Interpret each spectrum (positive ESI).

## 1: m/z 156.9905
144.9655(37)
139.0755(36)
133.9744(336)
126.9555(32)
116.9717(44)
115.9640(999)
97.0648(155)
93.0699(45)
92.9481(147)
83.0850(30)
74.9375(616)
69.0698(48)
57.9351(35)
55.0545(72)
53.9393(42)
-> Reads as inorganic or metal-containing ion. RT 380 s.

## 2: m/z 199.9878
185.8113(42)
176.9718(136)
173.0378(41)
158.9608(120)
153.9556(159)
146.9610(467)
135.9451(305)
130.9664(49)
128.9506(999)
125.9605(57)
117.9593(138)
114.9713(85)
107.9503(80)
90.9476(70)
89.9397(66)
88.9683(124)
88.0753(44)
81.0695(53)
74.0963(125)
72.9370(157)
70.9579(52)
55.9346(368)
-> Reads as inorganic or metal-containing ion. RT 396 s.

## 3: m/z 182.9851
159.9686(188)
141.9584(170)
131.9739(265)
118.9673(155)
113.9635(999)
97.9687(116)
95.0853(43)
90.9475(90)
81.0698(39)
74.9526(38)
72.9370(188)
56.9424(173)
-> Reads as inorganic or metal-containing ion. RT 385 s.

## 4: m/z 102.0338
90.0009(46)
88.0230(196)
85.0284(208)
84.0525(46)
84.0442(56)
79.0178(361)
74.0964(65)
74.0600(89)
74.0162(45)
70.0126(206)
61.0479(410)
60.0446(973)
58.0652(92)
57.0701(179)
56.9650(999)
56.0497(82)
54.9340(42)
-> No formula scored well. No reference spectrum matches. RT 381 s.

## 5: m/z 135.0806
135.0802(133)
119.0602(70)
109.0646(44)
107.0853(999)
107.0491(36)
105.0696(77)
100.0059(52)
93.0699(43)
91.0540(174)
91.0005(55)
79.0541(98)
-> Likely formula C9H10O ([M+H]+, ion C9H11O+). Class: Benzene and substituted derivatives. RT 398 s.
Fragment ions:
79.0541 C6H7+ (C3H4O lost)
91.0540 C7H7+ (C2H4O lost)
93.0699 C7H9+ (C2H2O lost)
105.0696 C8H9+ (CH2O lost)
107.0853 C8H11+ (CO lost)
109.0646 C7H9O+ (C2H2 lost)
135.0802 precursor
Possible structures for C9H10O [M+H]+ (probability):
3,4-Dimethylbenzaldehyde, Cc1ccc(C=O)cc1C: 0.15
2,4-Dimethylbenzaldehyde, Cc1ccc(C=O)c(C)c1: 0.07
3,5-Dimethylbenzaldehyde, Cc1cc(C)cc(C=O)c1: 0.04
something else: 0.74

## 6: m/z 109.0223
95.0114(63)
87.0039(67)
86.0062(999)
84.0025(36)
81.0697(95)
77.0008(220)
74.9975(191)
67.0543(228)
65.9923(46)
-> No formula scored well. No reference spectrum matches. RT 402 s.

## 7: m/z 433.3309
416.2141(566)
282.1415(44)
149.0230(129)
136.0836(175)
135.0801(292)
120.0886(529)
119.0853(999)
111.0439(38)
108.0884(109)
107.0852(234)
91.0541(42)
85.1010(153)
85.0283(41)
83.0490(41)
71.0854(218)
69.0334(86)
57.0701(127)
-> Best ion formula, uncertain: C27H45O4+. RT 401 s.
Fragment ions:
57.0701 C4H9+
69.0334 C4H5O+
71.0854 C5H11+
83.0490 C5H7O+
85.0283 C4H5O2+
85.1010 C6H13+
91.0541 C7H7+
107.0852 C8H11+
119.0853 C9H11+
135.0801 C9H11O+
149.0230 C8H5O3+

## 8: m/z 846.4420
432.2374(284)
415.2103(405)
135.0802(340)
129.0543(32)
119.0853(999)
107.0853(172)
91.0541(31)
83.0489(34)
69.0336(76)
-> Low-mass fragments fit 135.0802 C9H11O+, 119.0853 C9H11+, 107.0853 C8H11+, 69.0336 C4H5O+. No formula scored well. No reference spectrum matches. RT 398 s.

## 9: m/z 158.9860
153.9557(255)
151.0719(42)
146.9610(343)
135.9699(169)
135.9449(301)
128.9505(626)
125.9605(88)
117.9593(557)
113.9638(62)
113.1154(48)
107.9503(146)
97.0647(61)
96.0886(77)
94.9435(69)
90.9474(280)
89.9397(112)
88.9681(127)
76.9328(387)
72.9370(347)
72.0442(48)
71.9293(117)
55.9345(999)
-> Reads as inorganic or metal-containing ion. RT 383 s.

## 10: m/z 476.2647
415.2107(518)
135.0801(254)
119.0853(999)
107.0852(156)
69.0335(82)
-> Best ion formula, uncertain: C26H38NO7+. This scan alone may not settle the call. RT 397 s.
Fragment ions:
69.0335 C4H5O+
107.0852 C8H11+
119.0853 C9H11+
135.0801 C9H11O+
415.2107 C24H31O6+ (C2H7NO lost)

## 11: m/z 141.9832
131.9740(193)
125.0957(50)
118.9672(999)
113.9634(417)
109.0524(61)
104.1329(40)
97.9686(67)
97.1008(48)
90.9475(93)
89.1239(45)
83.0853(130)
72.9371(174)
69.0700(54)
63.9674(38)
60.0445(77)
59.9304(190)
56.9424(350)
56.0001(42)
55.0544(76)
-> Reads as inorganic or metal-containing ion. RT 400 s.

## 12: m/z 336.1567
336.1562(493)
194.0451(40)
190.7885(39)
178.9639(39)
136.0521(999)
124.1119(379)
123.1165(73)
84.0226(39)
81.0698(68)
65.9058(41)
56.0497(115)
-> Best ion formula, uncertain: C15H27ClNO5+. RT 394 s.
Fragment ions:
56.0497 C3H6N+
81.0698 C6H9+
123.1165 C9H15+
124.1119 C8H14N+
136.0521 C5H11ClNO+
336.1562 precursor
Possible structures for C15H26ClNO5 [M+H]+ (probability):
CC1(C)CC(OC(=O)CCC(=O)O)CC(C)(C)N1OCCCl (in silico): 0.15
something else: 0.85

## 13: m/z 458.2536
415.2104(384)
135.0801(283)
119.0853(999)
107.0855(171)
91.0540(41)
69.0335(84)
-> Best ion formula, uncertain: C26H36NO6+. Another ion of the same compound would help confirm this. RT 399 s.
Fragment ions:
69.0335 C4H5O+
91.0540 C7H7+
107.0855 C8H11+
119.0853 C9H11+
135.0801 C9H11O+
415.2104 C24H31O6+ (C2H5N lost)

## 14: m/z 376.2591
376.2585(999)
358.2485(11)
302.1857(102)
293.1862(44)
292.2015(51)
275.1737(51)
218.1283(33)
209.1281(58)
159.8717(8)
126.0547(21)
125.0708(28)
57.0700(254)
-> [M+H]+ of C21H33N3O3, probably CC(C)(C)C(=O)Nc1cc(NC(=O)C(C)(C)C)cc(NC(=O)C(C)(C)C)c1. RT 384 s.
Fragment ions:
57.0700 C4H9+
125.0708 C6H9N2O+
126.0547 C6H8NO2+
209.1281 C11H17N2O2+
218.1283 C12H16N3O+
292.2015 C16H26N3O2+ (C5H8O lost)
293.1862 C16H25N2O3+ (C5H9N lost)
302.1857 C17H24N3O2+ (C4H10O lost)
358.2485 C21H32N3O2+ (H2O lost)
376.2585 precursor
Possible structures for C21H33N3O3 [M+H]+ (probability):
CC(C)(C)C(=O)Nc1cc(NC(=O)C(C)(C)C)cc(NC(=O)C(C)(C)C)c1: 0.75
something else: 0.25

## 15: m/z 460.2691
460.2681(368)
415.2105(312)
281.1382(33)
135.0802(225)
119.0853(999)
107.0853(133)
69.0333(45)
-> Best ion formula, uncertain: C26H38NO6+. This scan alone may not settle the call. RT 403 s.
Fragment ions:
69.0333 C4H5O+
107.0853 C8H11+
119.0853 C9H11+
135.0802 C9H11O+
415.2105 C24H31O6+ (C2H7N lost)
460.2681 precursor

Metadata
Mass spectrometer: Q Exactive
Run type: blank
Study: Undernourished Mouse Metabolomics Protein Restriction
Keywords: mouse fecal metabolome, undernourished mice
